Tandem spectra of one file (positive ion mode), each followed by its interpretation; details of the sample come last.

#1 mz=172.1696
- 116.107   20.7 = C6H14NO+ (loss of C4H8)
- 130.159   21.5 = C8H20N+ (loss of C2H2O)
- 172.170   100.0 = C10H22NO+ precursor
Call: Ion C10H22NO+, likely [M+H]+ of C10H21NO; structure open. Elutes at 8.4 min.
Possible structures for C10H21NO [M+H]+ (probability): N,N-Dibutylacetamide, CCCCN(CCCC)C(C)=O (39%); other (61%)

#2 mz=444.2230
- 215.107   45.2 = C14H15O2+
- 229.122   43.8 = C15H17O2+
- 243.101   44.5 = C15H15O3+
- 243.139   39.2 = C16H19O2+
- 257.117   66.3
- 271.133   42.9
- 275.128   63.1
- 285.113   49.9
- 289.108   39.1
- 289.144   62.5
- 299.128   42.7 = C18H19O4+ (loss of C3H15NO5)
- 303.123   66.3
- 317.139   91.0 = C18H21O5+ (loss of C3H13NO4)
- 335.112   43.8
- 335.149   72.4 = C18H23O6+ (loss of C3H11NO3)
- 345.134   60.0 = C19H21O6+ (loss of C2H13NO3)
- 349.165   72.6 = C19H25O6+ (loss of C2H9NO3)
- 363.144   67.1 = C19H23O7+ (loss of C2H11NO2)
- 367.176   59.1 = C19H27O7+ (loss of C2H7NO2)
- 377.158   60.9
- 395.131   43.1
- 395.174   100.0
Call: Ion C21H34NO9+, likely [M+NH4]+ of C21H30O9; structure open. Elutes at 8.4 min.

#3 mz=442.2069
- 269.152   45.4
- 273.113   47.2
- 287.128   55.4
- 297.149   79.1 = C19H21O3+ (loss of C2H11NO6)
- 301.108   45.9
- 301.144   44.8 = C18H21O4+ (loss of C3H11NO5)
- 315.123   56.1 = C18H19O5+ (loss of C3H13NO4)
- 315.160   64.2 = C19H23O4+ (loss of C2H9NO5)
- 329.175   60.5 = C20H25O4+ (loss of CH7NO5)
- 333.134   77.1 = C18H21O6+ (loss of C3H11NO3)
- 333.170   45.4 = C19H25O5+ (loss of C2H7NO4)
- 343.154   62.9 = C20H23O5+ (loss of CH9NO4)
- 347.149   55.0 = C19H23O6+ (loss of C2H9NO3)
- 347.186   55.5 = C20H27O5+ (loss of CH5NO4)
- 357.170   51.5
- 361.128   46.6
- 365.160   63.8 = C19H25O7+ (loss of C2H7NO2)
- 375.142   48.8
- 375.181   86.1
- 393.154   100.0
- 393.193   48.8
- 407.216   48.7
Call: Ion C21H32NO9+, likely [M+NH4]+ of C21H28O9; structure open. Elutes at 8.4 min.

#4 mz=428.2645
- 83.050   26.0 = C5H7O+
- 95.050   27.1 = C6H7O+
- 95.086   18.3 = C7H11+
- 107.086   14.2 = C8H11+
- 109.065   23.9 = C7H9O+
- 123.081   15.8 = C8H11O+
- 125.060   14.1 = C7H9O2+
- 133.101   11.8 = C10H13+
- 137.096   11.9 = C9H13O+
- 157.086   16.9 = C8H13O3+
- 161.096   13.8 = C11H13O+
- 165.091   100.0 = C10H13O2+
- 189.091   12.0 = C12H13O2+
- 197.117   52.1 = C11H17O3+
- 214.144   11.5 = C11H20NO3+
- 273.148   11.6
- 301.143   17.3
- 319.154   12.7
- 333.169   15.1
- 361.164   16.7
- 379.176   25.6
- 393.193   12.0
Call: Ion C22H38NO7+, likely [M+H]+ of C22H37NO7; structure open. Elutes at 8.5 min.

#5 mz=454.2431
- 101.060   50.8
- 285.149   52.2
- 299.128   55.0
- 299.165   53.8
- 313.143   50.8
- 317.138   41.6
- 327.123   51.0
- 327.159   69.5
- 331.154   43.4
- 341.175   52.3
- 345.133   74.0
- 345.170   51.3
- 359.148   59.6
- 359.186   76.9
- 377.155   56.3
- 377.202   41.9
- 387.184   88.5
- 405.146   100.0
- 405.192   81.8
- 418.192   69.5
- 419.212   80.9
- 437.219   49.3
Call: Composition C23H36NO8+; not identified further. Elutes at 8.5 min.

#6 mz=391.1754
- 149.023   100.0 = C8H5O3+
- 197.097   7.5 = C14H13O+ (loss of C7H14O6)
- 211.112   10.4 = C15H15O+ (loss of C6H12O6)
- 225.092   11.2 = C15H13O2+ (loss of C6H14O5)
- 225.127   7.7 = C16H17O+ (loss of C5H10O6)
- 229.123   7.4 = C15H17O2+ (loss of C6H10O5)
- 239.107   10.7 = C16H15O2+ (loss of C5H12O5)
- 243.138   7.9 = C16H19O2+ (loss of C5H8O5)
- 253.122   9.9
- 257.118   9.2 = C16H17O3+ (loss of C5H10O4)
- 267.102   10.3
- 271.133   9.5 = C17H19O3+ (loss of C4H8O4)
- 281.118   8.1 = C18H17O3+ (loss of C3H10O4)
- 285.113   8.3 = C17H17O4+ (loss of C4H10O3)
- 285.149   9.3 = C18H21O3+ (loss of C3H6O4)
- 299.129   13.8 = C18H19O4+ (loss of C3H8O3)
- 313.144   12.9 = C19H21O4+ (loss of C2H6O3)
- 313.180   7.4 = C20H25O3+ (loss of CH2O4)
- 327.123   11.4 = C19H19O5+ (loss of C2H8O2)
- 331.154   9.8 = C19H23O5+ (loss of C2H4O2)
- 359.149   38.9 = C20H23O6+ (loss of CH4O)
- 391.174   24.3 = C21H27O7+ precursor
Call: Ion C21H27O7+, likely [M+H]+ of C21H26O7; structure open. Elutes at 8.5 min.

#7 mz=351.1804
- 119.086   45.8 = C9H11+
- 171.117   53.5 = C13H15+ (loss of C6H12O6)
- 185.132   46.0 = C14H17+ (loss of C5H10O6)
- 199.112   46.2 = C14H15O+ (loss of C5H12O5)
- 203.106   47.9 = C13H15O2+ (loss of C6H12O4)
- 213.127   69.9 = C15H17O+ (loss of C4H10O5)
- 217.122   55.0 = C14H17O2+ (loss of C5H10O4)
- 227.143   50.6 = C16H19O+ (loss of C3H8O5)
- 231.101   53.3 = C14H15O3+ (loss of C5H12O3)
- 231.138   76.1 = C15H19O2+ (loss of C4H8O4)
- 241.122   54.3 = C16H17O2+ (loss of C3H10O4)
- 245.117   45.3
- 245.154   56.5 = C16H21O2+ (loss of C3H6O4)
- 255.138   46.9 = C17H19O2+ (loss of C2H8O4)
- 259.133   100.0 = C16H19O3+ (loss of C3H8O3)
- 273.149   85.9 = C17H21O3+ (loss of C2H6O3)
- 291.124   45.3 = C16H19O5+ (loss of C3H8O)
- 291.160   54.0 = C17H23O4+ (loss of C2H4O2)
- 301.144   60.6 = C18H21O4+ (loss of CH6O2)
- 319.155   81.7 = C18H23O5+ (loss of CH4O)
- 333.170   67.3 = C19H25O5+ (loss of H2O)
- 351.180   61.6 = C19H27O6+ precursor
Call: Ion C19H27O6+, likely [M+H]+ of C19H26O6; structure open. Elutes at 8.6 min.

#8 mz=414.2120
- 109.102   42.6 = C8H13+
- 110.105   17.4
- 127.112   45.6 = C8H15O+
- 128.115   20.1
- 130.086   38.0
- 131.090   13.2
- 227.107   8.8 = C15H15O2+ (loss of C5H17NO6)
- 228.196   8.8 = C13H26NO2+ (loss of C7H6O6)
- 229.199   12.9
- 242.175   79.2 = C13H24NO3+ (loss of C7H8O5)
- 243.178   100.0
- 245.117   9.6
- 259.133   13.2
- 273.112   7.8
- 287.128   15.1 = C17H19O4+ (loss of C3H13NO4)
- 305.138   13.9 = C17H21O5+ (loss of C3H11NO3)
- 319.154   15.1 = C18H23O5+ (loss of C2H9NO3)
- 333.133   10.7 = C18H21O6+ (loss of C2H11NO2)
- 337.165   9.2 = C18H25O6+ (loss of C2H7NO2)
- 347.149   12.5
- 365.159   19.7 = C19H25O7+ (loss of CH7NO)
- 379.174   8.6
Call: Composition C20H32NO8+; not identified further. Elutes at 8.6 min.

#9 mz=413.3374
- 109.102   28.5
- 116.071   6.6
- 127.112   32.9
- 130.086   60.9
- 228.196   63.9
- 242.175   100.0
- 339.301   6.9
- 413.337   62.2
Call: Fragments with one fitting formula: 130.086 C6H12NO2+, 127.112 C8H15O+, 116.071 C5H10NO2+, 109.102 C8H13+. Elutes at 8.6 min.

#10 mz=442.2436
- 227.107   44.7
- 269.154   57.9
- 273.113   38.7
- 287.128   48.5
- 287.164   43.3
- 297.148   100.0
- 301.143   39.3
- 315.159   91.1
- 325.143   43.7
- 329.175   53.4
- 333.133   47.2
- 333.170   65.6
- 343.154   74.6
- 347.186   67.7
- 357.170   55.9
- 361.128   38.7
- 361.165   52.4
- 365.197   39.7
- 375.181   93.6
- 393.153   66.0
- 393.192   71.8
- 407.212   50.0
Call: Ion C22H36NO8+, likely [M+NH4]+ of C22H32O8; structure open. Elutes at 8.7 min.

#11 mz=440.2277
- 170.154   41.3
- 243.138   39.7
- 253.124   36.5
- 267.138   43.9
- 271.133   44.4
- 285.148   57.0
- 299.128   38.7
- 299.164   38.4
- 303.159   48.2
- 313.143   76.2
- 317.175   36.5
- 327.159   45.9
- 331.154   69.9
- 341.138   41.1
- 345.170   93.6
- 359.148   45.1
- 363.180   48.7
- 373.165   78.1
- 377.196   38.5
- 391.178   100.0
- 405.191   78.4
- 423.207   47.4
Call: Composition C22H34NO8+; not identified further. Elutes at 8.7 min.

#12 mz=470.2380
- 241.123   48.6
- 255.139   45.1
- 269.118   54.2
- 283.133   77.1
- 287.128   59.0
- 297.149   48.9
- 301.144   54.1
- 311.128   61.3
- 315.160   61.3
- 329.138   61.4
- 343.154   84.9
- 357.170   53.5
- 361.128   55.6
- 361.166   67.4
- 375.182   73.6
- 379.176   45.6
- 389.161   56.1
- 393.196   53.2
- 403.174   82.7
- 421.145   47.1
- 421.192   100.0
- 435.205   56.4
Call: Ion C23H36NO9+, likely [M+NH4]+ of C23H32O9; structure open. Elutes at 8.7 min.

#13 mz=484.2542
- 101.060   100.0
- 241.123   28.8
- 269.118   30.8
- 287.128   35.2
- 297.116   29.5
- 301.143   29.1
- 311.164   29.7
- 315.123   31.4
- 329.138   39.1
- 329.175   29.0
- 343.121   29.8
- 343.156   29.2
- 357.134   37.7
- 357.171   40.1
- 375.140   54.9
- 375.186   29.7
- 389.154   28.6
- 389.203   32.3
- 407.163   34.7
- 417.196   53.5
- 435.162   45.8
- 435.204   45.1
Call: Composition C24H38NO9+; not identified further. A better scan would help confirm this. Elutes at 8.7 min.

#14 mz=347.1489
- 115.039   18.4 = C5H7O3+
- 157.101   9.7 = C12H13+ (loss of C7H10O6)
- 171.080   11.3 = C12H11O+ (loss of C7H12O5)
- 171.117   9.2 = C13H15+ (loss of C6H8O6)
- 181.086   8.8 = C10H13O3+ (loss of C9H10O3)
- 185.096   20.2 = C13H13O+ (loss of C6H10O5)
- 199.112   11.8 = C14H15O+ (loss of C5H8O5)
- 209.097   12.1 = C15H13O+ (loss of C4H10O5)
- 213.091   33.7 = C14H13O2+ (loss of C5H10O4)
- 227.107   23.2 = C15H15O2+ (loss of C4H8O4)
- 241.086   17.3 = C15H13O3+ (loss of C4H10O3)
- 241.122   8.7 = C16H17O2+ (loss of C3H6O4)
- 245.117   9.9 = C15H17O3+ (loss of C4H6O3)
- 255.101   23.9
- 269.118   12.2 = C17H17O3+ (loss of C2H6O3)
- 269.154   10.5 = C18H21O2+ (loss of CH2O4)
- 273.112   37.4 = C16H17O4+ (loss of C3H6O2)
- 287.128   100.0 = C17H19O4+ (loss of C2H4O2)
- 287.164   10.6
- 315.123   24.0 = C18H19O5+ (loss of CH4O)
- 329.175   12.9
- 347.149   29.0 = C19H23O6+ precursor
Call: Best ion formula, uncertain: C19H23O6+. Elutes at 8.8 min.

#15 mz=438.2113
- 241.123   46.6 = C16H17O2+ (loss of C6H15NO6)
- 255.139   34.1 = C17H19O2+ (loss of C5H13NO6)
- 269.118   40.1
- 269.152   38.4
- 283.133   67.1
- 297.149   33.9 = C19H21O3+ (loss of C3H11NO5)
- 301.144   35.0 = C18H21O4+ (loss of C4H11NO4)
- 311.128   48.3 = C19H19O4+ (loss of C3H13NO4)
- 315.160   50.0 = C19H23O4+ (loss of C3H9NO4)
- 325.180   34.9 = C21H25O3+ (loss of CH7NO5)
- 329.139   56.5 = C19H21O5+ (loss of C3H11NO3)
- 343.154   70.2 = C20H23O5+ (loss of C2H9NO3)
- 343.192   41.1 = C21H27O4+ (loss of CH5NO4)
- 357.134   52.2 = C20H21O6+ (loss of C2H11NO2)
- 361.165   59.0 = C20H25O6+ (loss of C2H7NO2)
- 371.146   55.8
- 371.190   41.5
- 389.157   100.0
- 389.198   38.4
- 403.167   43.3
- 403.217   59.5
- 421.181   71.7
Call: Ion C22H32NO8+, likely [M+NH4]+ of C22H28O8; structure open. Elutes at 8.8 min.

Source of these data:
Source given for the study: environmental samples
Instrument: Q Exactive
Preparation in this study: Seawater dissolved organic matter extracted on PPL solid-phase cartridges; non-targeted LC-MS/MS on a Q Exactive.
Extract: PPL solid-phase extraction
Setting: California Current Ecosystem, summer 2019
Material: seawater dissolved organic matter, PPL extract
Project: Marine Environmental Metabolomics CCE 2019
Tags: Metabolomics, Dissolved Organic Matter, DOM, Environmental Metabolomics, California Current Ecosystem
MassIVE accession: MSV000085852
